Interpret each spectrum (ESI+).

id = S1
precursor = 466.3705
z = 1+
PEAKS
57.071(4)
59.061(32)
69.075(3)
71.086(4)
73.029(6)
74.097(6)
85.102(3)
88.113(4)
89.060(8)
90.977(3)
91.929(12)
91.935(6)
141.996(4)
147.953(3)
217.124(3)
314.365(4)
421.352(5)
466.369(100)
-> Neutral losses: CH3NO to 421.352. Small ions: 89.060 C4H9O2+, 88.113 C5H14N+, 85.102 C6H13+, 74.097 C4H12N+, 73.029 C3H5O2+, 71.086 C5H11+, 59.061 C2H7N2+, 57.071 C4H9+. Possible markers: 89.060 (polyethylene glycol unit). Retention time: 7.1 min.

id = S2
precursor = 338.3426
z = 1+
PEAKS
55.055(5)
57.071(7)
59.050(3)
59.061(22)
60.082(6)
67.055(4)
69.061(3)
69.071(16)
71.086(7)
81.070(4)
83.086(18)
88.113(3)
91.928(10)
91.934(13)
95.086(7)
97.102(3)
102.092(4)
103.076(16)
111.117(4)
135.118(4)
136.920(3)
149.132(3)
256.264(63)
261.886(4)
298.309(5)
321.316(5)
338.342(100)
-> Likely formula C22H43NO ([M+H]+, ion C22H44NO+). (p = 0.73). Retention time: 7.2 min.
Candidates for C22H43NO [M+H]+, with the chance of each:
N-cyclohexylhexadecanamide, CCCCCCCCCCCCCCCC(=O)NC1CCCCC1 0.37
other 0.63

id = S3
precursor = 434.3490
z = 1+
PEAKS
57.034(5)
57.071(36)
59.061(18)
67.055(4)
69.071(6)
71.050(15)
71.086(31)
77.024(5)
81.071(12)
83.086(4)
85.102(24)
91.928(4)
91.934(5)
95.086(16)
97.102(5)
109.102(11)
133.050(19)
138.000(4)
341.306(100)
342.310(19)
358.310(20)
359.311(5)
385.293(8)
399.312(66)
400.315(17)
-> Ranked ion formulas (unconfirmed): C23H48NO6+ 0.53. Neutral losses: H2O + NH3 to 399.312. Small ions: 109.102 C8H13+, 95.086 C7H11+, 85.102 C6H13+, 81.071 C6H9+, 71.086 C5H11+, 69.071 C5H9+, 57.071 C4H9+. Retention time: 7.2 min.

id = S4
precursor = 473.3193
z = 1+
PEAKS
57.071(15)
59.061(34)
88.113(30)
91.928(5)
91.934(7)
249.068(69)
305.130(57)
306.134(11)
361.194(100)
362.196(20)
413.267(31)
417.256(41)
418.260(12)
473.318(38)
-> Likely formula C29H45O3P ([M+H]+, ion C29H46O3P+). Class: Benzene and substituted derivatives. A better scan would help confirm this. (p = 0.87). Retention time: 7.2 min.
Candidates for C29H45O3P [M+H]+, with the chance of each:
CC(C)(C)c1ccc(OP(C)(=O)Oc2ccc(C(C)(C)C)cc2C(C)(C)C)c(C(C)(C)C)c1 0.22
bis(2,4-ditert-butylphenyl) methyl phosphite, COP(Oc1ccc(C(C)(C)C)cc1C(C)(C)C)Oc1ccc(C(C)(C)C)cc1C(C)(C)C 0.12
Cc1cc(C(C)(C)C)c(OP(O)Oc2ccc(C(C)(C)C)cc2C(C)(C)C)c(C(C)(C)C)c1 0.10
other 0.56

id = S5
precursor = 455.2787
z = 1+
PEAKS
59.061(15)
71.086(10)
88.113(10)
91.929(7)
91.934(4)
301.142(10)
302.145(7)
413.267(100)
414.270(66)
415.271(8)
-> Small ions: 88.113 C5H14N+, 71.086 C5H11+, 59.061 C2H7N2+. Retention time: 7.2 min.

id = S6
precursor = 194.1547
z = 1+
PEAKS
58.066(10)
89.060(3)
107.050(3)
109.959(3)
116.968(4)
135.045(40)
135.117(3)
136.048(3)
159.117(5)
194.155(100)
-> Likely formula C12H19NO ([M+H]+, ion C12H20NO+). Retention time: 7.4 min.

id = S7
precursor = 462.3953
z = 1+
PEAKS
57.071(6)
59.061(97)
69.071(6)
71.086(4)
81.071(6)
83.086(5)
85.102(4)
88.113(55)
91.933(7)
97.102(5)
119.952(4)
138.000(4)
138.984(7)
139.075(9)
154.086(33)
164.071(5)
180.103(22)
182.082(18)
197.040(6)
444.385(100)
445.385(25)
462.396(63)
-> Tentative composition C29H52NO3+. A better scan would help confirm this. (p = 0.89). Retention time: 7.2 min.

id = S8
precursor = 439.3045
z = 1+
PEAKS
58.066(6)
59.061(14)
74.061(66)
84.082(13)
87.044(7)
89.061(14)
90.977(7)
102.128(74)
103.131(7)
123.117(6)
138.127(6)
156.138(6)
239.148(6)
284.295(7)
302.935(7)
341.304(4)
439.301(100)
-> Small ions: 123.117 C9H15+, 102.128 C6H16N+, 89.061 C4H9O2+, 87.044 C4H7O2+, 84.082 C5H10N+, 74.061 C3H8NO+, 59.061 C2H7N2+, 58.066 C3H8N+. Possible markers: 89.061 (polyethylene glycol unit), 84.082 (lysine or pipecolate immonium). Retention time: 7.2 min.

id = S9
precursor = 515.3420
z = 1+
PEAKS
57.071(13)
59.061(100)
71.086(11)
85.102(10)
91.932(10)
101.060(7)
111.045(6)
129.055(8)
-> Small ions: 85.102 C6H13+, 71.086 C5H11+, 59.061 C2H7N2+, 57.071 C4H9+. Retention time: 7.1 min.

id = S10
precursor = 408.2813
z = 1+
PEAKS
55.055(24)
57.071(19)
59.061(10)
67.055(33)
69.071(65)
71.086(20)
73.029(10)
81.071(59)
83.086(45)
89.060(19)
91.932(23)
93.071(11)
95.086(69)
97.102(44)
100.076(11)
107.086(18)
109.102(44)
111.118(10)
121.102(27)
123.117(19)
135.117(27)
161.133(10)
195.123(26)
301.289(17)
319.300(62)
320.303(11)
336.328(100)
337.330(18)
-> Small ions: 121.102 C9H13+, 109.102 C8H13+, 97.102 C7H13+, 95.086 C7H11+, 83.086 C6H11+, 81.071 C6H9+, 69.071 C5H9+, 67.055 C5H7+. Retention time: 7.1 min.

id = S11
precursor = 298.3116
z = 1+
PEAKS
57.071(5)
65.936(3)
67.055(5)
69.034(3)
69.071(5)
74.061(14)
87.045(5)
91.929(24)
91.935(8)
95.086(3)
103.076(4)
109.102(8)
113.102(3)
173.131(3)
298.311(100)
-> The ion is C19H40NO+. A better scan would help confirm this. Retention time: 7.1 min.

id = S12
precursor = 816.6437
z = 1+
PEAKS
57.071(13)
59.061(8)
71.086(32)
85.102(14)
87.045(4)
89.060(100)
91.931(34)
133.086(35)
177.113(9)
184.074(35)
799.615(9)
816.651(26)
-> Small ions: 89.060 C4H9O2+, 85.102 C6H13+, 71.086 C5H11+, 59.061 C2H7N2+, 57.071 C4H9+. Possible markers: 89.060 (polyethylene glycol unit). Retention time: 7.0 min.

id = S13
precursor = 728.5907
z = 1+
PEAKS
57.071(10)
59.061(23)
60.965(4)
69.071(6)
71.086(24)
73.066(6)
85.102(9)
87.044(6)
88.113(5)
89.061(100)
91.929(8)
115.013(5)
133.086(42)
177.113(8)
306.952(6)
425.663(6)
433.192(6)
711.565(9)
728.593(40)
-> [M+NH4]+ of C38H78O11; a weak lead is CCCCCCCCCCCCCCCCCCOCCOCCOCCOCCOCCOCCOCCOCCOCCOCCO or something close to it. Class: Organooxygen compounds. (p = 0.55). Retention time: 7.3 min.
Candidates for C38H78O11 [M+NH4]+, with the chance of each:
CCCCCCCCCCCCCCCCCCOCCOCCOCCOCCOCCOCCOCCOCCOCCOCCO 0.55
other 0.45

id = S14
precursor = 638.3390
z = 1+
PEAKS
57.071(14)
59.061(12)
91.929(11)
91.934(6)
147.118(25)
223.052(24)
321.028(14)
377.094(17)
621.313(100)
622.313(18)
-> Likely formula C33H50O7P2 ([M+NH4]+, ion C33H54NO7P2+). A better scan would help confirm this. (p = 0.74). Retention time: 7.2 min.
Candidates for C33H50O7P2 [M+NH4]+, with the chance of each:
CC(C)(C)c1ccc(OP2OCC3(CO2)COP(=O)(Oc2ccc(C(C)(C)C)cc2C(C)(C)C)OC3)c(C(C)(C)C)c1 0.36
CC(C)(C)c1ccc(OP2(=O)OCC3(CO2)COP(=O)(c2ccc(C(C)(C)C)cc2C(C)(C)C)OC3)c(C(C)(C)C)c1 (in silico) 0.03
other 0.61

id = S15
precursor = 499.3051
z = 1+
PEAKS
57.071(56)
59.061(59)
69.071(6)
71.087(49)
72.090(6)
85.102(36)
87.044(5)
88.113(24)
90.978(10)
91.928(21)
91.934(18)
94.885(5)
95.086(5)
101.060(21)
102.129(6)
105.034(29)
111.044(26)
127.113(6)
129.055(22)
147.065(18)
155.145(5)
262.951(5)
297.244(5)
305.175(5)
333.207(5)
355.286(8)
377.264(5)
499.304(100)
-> Tentative composition C28H44NaO6+. (p = 0.59). Retention time: 7.2 min.

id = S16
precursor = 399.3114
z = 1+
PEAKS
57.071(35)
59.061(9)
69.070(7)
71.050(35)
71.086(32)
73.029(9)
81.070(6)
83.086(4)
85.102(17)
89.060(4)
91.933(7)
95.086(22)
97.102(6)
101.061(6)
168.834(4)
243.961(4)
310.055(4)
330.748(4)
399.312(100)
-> Ranked ion formulas (unconfirmed): C23H43O5+ 0.72. The first would be C23H42O5 as [M+H]+. Small ions: 97.102 C7H13+, 95.086 C7H11+, 85.102 C6H13+, 73.029 C3H5O2+, 71.086 C5H11+, 69.070 C5H9+, 57.071 C4H9+. Retention time: 7.2 min.

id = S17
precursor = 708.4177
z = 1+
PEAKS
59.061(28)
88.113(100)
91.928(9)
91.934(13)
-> Small ions: 88.113 C5H14N+, 59.061 C2H7N2+. Retention time: 7.0 min.

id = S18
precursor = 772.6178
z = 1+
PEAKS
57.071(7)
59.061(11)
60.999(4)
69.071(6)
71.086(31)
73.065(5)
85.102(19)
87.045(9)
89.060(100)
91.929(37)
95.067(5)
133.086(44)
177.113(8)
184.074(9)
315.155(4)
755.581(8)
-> [M+NH4]+ of C40H82O12; a weak lead is CCCCCCCCCCCCCCCCCCOCCOCCOCCOCCOCCOCCOCCOCCOCCOCCOCCO or something close to it. Class: Organooxygen compounds. (p = 0.63). Retention time: 7.1 min.
Candidates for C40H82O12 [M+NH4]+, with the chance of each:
CCCCCCCCCCCCCCCCCCOCCOCCOCCOCCOCCOCCOCCOCCOCCOCCOCCO 0.63
other 0.37

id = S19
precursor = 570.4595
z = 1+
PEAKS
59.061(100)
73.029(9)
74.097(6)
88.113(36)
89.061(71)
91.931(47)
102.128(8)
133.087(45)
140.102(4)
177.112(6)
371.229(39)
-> Tentative composition C29H64NO9+. The call may need more than this one scan. (p = 0.57). Retention time: 7.3 min.

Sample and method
Source: Homo sapiens
MS platform: Q-Exactive
Preparation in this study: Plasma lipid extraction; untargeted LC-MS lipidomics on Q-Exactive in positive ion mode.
Clinical group: early-stage lung cancer
Material: plasma
Method: positive mode LC-MS, Q-Exactive
Study: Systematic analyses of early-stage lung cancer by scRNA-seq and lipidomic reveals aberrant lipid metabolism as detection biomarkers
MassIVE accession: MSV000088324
